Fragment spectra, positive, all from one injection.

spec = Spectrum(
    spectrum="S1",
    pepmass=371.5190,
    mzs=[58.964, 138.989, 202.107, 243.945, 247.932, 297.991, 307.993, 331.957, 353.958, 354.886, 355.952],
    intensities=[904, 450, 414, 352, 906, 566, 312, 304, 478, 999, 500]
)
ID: Reads as inorganic or metal-containing ion. tR 4.0 min.

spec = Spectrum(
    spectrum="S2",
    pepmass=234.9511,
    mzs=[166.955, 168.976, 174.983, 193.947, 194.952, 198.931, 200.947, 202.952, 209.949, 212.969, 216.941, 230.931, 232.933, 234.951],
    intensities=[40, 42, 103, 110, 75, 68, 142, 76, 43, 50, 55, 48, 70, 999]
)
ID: Reads as inorganic or metal-containing ion. A better scan would help confirm this. tR 4.0 min.

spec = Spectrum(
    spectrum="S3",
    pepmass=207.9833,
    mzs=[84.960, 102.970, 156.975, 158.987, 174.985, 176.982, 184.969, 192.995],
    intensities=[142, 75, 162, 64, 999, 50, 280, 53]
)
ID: Reads as inorganic or metal-containing ion. tR 4.1 min.

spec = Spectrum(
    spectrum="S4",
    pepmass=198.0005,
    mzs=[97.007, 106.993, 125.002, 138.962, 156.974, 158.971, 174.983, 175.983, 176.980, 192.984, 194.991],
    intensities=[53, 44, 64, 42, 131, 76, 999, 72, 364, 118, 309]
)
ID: Reads as inorganic or metal-containing ion. tR 4.1 min.

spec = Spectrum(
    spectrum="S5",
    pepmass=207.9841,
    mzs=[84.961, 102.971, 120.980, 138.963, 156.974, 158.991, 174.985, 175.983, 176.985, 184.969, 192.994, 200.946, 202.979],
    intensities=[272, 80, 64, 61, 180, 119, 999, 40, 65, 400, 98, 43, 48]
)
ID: Reads as inorganic or metal-containing ion. tR 4.1 min.

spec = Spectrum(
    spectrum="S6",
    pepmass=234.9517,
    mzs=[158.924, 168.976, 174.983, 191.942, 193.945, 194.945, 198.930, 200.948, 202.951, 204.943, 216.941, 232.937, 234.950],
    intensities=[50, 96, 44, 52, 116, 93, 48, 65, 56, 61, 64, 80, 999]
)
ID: Reads as inorganic or metal-containing ion. tR 4.2 min.

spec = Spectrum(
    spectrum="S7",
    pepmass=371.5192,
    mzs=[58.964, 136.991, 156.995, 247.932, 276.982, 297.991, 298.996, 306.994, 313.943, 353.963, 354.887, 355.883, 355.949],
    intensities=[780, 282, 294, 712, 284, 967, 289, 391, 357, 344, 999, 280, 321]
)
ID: Reads as inorganic or metal-containing ion. tR 4.2 min.

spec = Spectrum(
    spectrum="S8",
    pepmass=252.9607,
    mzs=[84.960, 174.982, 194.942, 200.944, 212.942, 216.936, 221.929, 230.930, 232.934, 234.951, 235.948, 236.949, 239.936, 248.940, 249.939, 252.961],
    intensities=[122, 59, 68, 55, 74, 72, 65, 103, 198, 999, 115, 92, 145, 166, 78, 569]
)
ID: Reads as inorganic or metal-containing ion. tR 4.2 min.

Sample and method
Species: Mus musculus
Mass spectrometer: impact
Preparation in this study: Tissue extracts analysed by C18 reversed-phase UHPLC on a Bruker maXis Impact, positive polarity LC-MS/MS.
This injection: method: C18 RP-UHPLC positive maXis Impact; treatment: GBS colonization; material: cervix
Tags: SEED Grants, Mouse, Metabolomics, Vaginal Microbiome
Accession: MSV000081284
